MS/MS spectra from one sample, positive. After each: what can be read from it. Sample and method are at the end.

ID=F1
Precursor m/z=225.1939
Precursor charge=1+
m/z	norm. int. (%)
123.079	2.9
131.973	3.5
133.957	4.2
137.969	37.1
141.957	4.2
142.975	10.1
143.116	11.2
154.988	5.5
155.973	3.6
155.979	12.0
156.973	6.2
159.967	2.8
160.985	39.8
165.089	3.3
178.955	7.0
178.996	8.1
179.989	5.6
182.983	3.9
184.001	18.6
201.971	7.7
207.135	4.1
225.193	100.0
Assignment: Unknown. Observed at 7.3 min.

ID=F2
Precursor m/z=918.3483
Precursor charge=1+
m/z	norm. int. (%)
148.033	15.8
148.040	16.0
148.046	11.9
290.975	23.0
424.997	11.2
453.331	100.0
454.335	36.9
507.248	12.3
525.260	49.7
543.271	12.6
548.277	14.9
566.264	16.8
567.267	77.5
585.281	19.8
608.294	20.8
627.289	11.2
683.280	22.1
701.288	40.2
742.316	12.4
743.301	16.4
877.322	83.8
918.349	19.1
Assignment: Losses from the precursor: C6H8O6 to 742.316. Observed at 7.4 min.

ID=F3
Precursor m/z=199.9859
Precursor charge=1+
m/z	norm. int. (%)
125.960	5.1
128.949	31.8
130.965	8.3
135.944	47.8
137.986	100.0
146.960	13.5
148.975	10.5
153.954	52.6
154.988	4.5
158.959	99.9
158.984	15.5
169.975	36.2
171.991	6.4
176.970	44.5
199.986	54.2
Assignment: Reads as inorganic or metal-containing ion. Confidence 0.80. Observed at 7.6 min.

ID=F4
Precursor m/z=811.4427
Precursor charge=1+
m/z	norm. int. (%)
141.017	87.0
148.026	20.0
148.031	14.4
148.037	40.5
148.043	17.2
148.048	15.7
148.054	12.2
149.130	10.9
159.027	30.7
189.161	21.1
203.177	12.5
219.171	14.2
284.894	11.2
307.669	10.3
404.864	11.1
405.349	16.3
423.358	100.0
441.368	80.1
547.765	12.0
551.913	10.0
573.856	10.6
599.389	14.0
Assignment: No confident match or formula. Observed at 7.6 min.

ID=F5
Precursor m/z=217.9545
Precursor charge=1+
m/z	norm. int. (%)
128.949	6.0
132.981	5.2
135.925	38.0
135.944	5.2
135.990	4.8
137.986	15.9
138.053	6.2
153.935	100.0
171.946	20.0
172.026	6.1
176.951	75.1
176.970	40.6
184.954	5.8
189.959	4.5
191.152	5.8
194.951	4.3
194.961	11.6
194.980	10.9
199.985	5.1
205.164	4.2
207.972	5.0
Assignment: Reads as inorganic or metal-containing ion. Confidence 0.80. Observed at 7.6 min.

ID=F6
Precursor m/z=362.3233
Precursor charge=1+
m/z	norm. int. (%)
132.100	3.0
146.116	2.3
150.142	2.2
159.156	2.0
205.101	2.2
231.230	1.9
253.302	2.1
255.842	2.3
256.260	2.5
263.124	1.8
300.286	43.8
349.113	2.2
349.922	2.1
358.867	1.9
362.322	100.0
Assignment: Best ion formula, uncertain: C20H44NO4+. Confidence 0.79. Observed at 7.7 min.
Assigned peaks: 132.100: C6H14NO2+; 146.116: C7H16NO2+; 231.230: C14H31O2+ (loss of C6H13NO2); 256.260: C16H34NO+ (loss of C4H10O3); 300.286: C18H38NO2+ (loss of C2H6O2); 362.322: C20H44NO4+ (precursor)

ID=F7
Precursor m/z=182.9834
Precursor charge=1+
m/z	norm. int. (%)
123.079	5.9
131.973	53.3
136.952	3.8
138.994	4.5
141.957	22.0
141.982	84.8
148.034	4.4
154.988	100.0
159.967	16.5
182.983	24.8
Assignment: Reads as inorganic or metal-containing ion. Confidence 0.80. Observed at 7.7 min.

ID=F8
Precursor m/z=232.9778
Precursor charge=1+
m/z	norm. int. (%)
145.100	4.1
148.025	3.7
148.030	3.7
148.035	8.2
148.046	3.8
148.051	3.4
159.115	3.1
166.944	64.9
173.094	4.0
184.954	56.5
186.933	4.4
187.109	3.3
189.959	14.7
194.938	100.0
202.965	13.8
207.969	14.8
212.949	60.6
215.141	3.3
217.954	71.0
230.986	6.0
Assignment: Reads as inorganic or metal-containing ion. Confidence 0.80. Observed at 7.8 min.

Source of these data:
Acquired on: Orbitrap Fusion
Preparation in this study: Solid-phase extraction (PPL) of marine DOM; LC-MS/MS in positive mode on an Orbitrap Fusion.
Run type: pooled QC
Method: positive mode MS2, Orbitrap Fusion
Study: DOM Interlab-LCMS 2021 - lab20
Tags: DOM, Inter-Lab study
Repository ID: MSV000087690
